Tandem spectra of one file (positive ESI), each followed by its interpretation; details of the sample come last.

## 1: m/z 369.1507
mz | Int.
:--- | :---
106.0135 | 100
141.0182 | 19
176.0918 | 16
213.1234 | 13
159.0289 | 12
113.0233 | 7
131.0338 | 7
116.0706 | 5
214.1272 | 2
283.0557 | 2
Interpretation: Formula candidates: C13H25N2O10+ (score 0.58, explains 85%). Top candidate: [M+H]+ of C13H24N2O10. Under C13H25N2O10+: fragment formulas: 213.1234 C10H17N2O3+, 176.0918 C7H14NO4+, 159.0289 C6H7O5+, 141.0182 C6H5O4+, 131.0338 C5H7O4+, 116.0706 C5H10NO2+, 113.0233 C5H5O3+, 106.0135 C2H4NO4+. Retention time: 2.7 min.

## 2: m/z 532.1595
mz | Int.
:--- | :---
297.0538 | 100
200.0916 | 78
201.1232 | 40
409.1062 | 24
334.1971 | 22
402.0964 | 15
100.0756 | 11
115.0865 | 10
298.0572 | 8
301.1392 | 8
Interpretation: Formula candidates: C21H30N3O11S+ (score 0.36, explains 100%). Low-mass fragments fit 115.0865 C5H11N2O+. Retention time: 2.7 min.

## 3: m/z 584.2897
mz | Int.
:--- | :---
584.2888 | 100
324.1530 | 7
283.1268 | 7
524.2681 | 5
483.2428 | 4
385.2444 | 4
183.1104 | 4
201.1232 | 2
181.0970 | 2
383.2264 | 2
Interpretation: C24H43N5NaO10+; most likely C24H43N5O10 as [M+Na]+. No structure assigned. This ion alone may not settle the call. Estimated probability 0.85. Retention time: 2.7 min.
Peak formulas, by exact mass: 181.0970: C9H13N2O2+; 183.1104: C7H16N2NaO2+; 283.1268: C11H20N2NaO5+; 524.2681: C22H39N5NaO8+ (C2H4O2 lost); 584.2888: C24H43N5NaO10+ precursor

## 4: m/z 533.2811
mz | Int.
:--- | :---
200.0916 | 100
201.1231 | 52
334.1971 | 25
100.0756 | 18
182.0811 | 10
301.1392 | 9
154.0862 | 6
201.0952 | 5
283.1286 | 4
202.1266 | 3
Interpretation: Formula candidates: C23H41N4O10+ (score 0.26, explains 92%). Retention time: 2.7 min.

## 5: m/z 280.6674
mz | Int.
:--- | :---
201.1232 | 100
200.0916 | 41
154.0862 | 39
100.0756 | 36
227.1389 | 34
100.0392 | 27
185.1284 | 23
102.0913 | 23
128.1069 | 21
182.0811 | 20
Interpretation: No annotation. Retention time: 2.7 min.

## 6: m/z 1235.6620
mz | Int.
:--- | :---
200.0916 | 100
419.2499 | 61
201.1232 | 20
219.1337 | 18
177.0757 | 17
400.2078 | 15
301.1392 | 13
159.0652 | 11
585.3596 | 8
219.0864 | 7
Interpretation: C54H95N10O22+; most likely C27H47N5O11 as [2M+H]+. No structure assigned. This ion alone may not settle the call. Estimated probability 0.79. Retention time: 2.8 min.
Peak formulas, by exact mass: 159.0652: C7H11O4+; 177.0757: C7H13O5+; 200.0916: C9H14NO4+; 219.0864: C9H15O6+; 219.1337: C9H19N2O4+

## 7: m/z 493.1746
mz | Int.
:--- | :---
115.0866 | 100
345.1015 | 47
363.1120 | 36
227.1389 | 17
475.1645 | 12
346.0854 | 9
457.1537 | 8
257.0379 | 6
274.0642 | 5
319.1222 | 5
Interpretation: Formula candidates: C22H29N4O7S+ (score 0.13, explains 94%). Precursor loses H2O to 475.1645. Low-mass fragments fit 115.0866 C5H11N2O+. Retention time: 2.8 min.

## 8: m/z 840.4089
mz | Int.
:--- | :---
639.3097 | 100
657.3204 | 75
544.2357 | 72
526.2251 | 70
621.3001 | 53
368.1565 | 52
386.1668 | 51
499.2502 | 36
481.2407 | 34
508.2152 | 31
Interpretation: No confident match or formula. Retention time: 3.0 min.

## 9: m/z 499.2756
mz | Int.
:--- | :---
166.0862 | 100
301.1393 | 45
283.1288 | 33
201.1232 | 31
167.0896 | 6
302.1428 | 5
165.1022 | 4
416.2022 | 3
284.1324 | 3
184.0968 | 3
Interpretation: Best ion formula, uncertain: C23H39N4O8+. Estimated probability 0.56. Retention time: 3.0 min.
Peak formulas, by exact mass: 166.0862: C9H12NO2+; 283.1288: C13H19N2O5+; 301.1393: C13H21N2O6+

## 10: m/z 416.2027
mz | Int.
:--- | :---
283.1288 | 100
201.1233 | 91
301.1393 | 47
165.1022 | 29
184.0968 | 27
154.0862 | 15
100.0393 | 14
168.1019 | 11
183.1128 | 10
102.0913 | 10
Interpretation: C18H30N3O8+; most likely C18H29N3O8 as [M+H]+. No structure assigned. Estimated probability 0.76. Retention time: 3.0 min.
Peak formulas, by exact mass: 100.0393: C4H6NO2+; 102.0913: C5H12NO+; 154.0862: C8H12NO2+; 165.1022: C9H13N2O+; 168.1019: C9H14NO2+; 183.1128: C9H15N2O2+; 184.0968: C9H14NO3+; 283.1288: C13H19N2O5+; 301.1393: C13H21N2O6+

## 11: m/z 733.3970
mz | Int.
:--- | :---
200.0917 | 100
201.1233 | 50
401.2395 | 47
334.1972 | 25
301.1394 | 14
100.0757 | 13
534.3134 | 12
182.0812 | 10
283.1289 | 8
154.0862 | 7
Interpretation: Unassigned. Retention time: 3.1 min.

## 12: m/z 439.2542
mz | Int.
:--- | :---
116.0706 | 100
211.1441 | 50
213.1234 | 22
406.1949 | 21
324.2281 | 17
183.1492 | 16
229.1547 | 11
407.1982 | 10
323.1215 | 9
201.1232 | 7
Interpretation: C21H35N4O6+; most likely C21H34N4O6 as [M+H]+. No structure assigned. Estimated probability 0.81. Retention time: 3.1 min.
Peak formulas, by exact mass: 116.0706: C5H10NO2+; 183.1492: C10H19N2O+; 211.1441: C11H19N2O2+; 213.1234: C10H17N2O3+; 229.1547: C11H21N2O3+; 324.2281: C17H30N3O3+

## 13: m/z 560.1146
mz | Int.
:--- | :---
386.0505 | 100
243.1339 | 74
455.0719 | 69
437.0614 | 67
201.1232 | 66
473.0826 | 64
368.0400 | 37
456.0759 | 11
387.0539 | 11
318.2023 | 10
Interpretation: Formula candidates: C24H22N3O13+ (score 0.12, explains 91%). Retention time: 3.1 min.

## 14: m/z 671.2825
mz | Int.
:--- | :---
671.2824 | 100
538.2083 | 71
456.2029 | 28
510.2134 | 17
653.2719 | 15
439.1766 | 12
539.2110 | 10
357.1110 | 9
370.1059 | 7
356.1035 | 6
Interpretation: Formula candidates: C34H43N2O12+ (score 0.17, explains 97%). Precursor loses H2O to 653.2719. Retention time: 3.2 min.

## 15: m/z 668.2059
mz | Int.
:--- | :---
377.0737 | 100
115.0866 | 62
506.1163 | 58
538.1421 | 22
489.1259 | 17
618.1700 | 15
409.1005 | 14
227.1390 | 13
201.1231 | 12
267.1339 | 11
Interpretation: Formula candidates: C30H35N3NaO13+ (score 0.11, explains 100%). Low-mass fragments fit 115.0866 C5H11N2O+. Retention time: 3.2 min.

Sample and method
Organism: Streptomyces sp.
Mass spectrometer: Q Exactive
Sample: medium: ISP-2 agar; time: 14 days; material: culture extract; method: C18 reversed phase, positive mode DDA, Q Exactive; extract: methanol
Study: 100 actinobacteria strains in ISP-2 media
